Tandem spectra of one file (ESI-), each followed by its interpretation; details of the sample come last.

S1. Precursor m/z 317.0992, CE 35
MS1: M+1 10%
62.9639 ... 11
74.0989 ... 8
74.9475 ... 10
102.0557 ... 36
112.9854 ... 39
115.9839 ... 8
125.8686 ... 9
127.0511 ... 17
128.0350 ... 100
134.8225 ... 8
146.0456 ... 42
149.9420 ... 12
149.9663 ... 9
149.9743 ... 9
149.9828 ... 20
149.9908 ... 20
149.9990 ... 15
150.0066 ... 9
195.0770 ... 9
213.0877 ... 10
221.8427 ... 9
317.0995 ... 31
No confident formula. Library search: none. Eluted at 3.9 min.

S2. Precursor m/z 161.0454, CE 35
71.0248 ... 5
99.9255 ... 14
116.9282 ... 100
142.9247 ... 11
Reads as inorganic or metal-containing ion. The spectrum may be mixed. Eluted at 4.1 min.

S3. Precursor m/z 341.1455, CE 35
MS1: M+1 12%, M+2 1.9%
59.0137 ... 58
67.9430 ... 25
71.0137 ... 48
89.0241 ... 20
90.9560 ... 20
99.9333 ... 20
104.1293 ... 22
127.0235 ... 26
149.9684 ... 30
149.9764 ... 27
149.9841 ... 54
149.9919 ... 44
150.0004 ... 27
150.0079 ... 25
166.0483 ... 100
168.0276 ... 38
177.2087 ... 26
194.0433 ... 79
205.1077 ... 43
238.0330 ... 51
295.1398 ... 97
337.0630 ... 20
Tentative composition C13H25O10-. Eluted at 4.1 min.
Peak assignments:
- 59.0137: C2H3O2-
- 71.0137: C3H3O2-
- 89.0241: C3H5O3-
- 127.0235: C2H7O6-
- 205.1077: C9H17O5-
- 295.1398: C12H23O8- (loss of CH2O2)

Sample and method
Organism or sample type: Homo sapiens
MS platform: Thermo Fusion Tribrid Orbitrap
Treatment: before FMT-AID
Clinical group: ulcerative colitis
Material: colon biopsy
Sample: chromatography: Reversed phase; ACQUITY UPLC CSH C18 (100 x 1 mm, 1.7 um); factor: Pre-FMT; sample source: Biopsy
Dataset: Assessment of the effects of Faecal microbiota transplantation with anti-inflammatory diet (FMT-AID) on mucosal metabolome in patients with ulcerative colitis.
